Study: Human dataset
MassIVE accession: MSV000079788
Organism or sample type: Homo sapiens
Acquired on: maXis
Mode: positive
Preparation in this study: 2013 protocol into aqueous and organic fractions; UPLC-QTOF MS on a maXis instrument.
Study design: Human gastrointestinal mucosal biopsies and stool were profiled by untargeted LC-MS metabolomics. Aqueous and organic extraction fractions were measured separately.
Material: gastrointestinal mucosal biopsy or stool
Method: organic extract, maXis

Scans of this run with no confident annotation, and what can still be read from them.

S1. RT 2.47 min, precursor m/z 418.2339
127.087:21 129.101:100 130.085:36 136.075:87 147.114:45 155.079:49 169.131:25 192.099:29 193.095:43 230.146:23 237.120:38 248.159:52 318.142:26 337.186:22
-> Fragments with one fitting formula: 127.087 C6H11N2O+. Formula: undetermined. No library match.

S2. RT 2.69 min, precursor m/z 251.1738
56.898:7 103.053:9[C8H7+] 105.071:17 120.080:100[C8H10N+ (piece *Nc1c(C)cccc1C)] 121.083:26 122.096:18[C8H12N+ (piece *Nc1c(C)cccc1C)] 134.096:12[C9H12N+] 147.067:11 148.076:24[C9H10NO+ (piece *C(=O)Nc1c(C)cccc1C)] 164.104:29 165.104:8 193.079:14 233.159:8 251.174:18[C14H23N2O2+ precursor]
-> [M+H]+ of C14H22N2O2, probably Lidocaine-N-Oxide, CC[N+]([O-])(CC)CC(=O)Nc1c(C)cccc1C.
Structure candidates for C14H22N2O2 [M+H]+, most likely first: 82% Lidocaine-N-Oxide, CC[N+]([O-])(CC)CC(=O)Nc1c(C)cccc1C | 18% not listed

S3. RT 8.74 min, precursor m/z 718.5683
95.085:4 184.073:100 239.236:4 265.249:4 319.194:6 321.157:4 343.114:4 397.363:4 443.302:4 506.361:4[C26H53NO6P+] 560.577:4[C38H74NO+] 577.512:11 578.522:11[C33H73NO4P+] 579.511:6[C33H72O5P+]
-> Tentatively the lipid PC O-32:1 (C40H80NO7P, [M+H]+).

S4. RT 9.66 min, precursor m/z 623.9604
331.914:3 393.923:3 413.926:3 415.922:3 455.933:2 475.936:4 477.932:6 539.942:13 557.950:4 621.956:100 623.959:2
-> Reads as inorganic or metal-containing ion.

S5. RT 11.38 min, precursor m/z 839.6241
124.999:4[C2H6O4P+] 146.979:13 184.071:100 185.072:4 630.545:4[C40H72NO4+] 652.527:9[C35H75NO7P+] 653.535:7 655.558:10 656.565:7 778.519:4 835.598:8 836.595:6 837.656:3 839.626:5[C47H88N2O8P+ precursor]
-> Tentative composition C47H88N2O8P+.
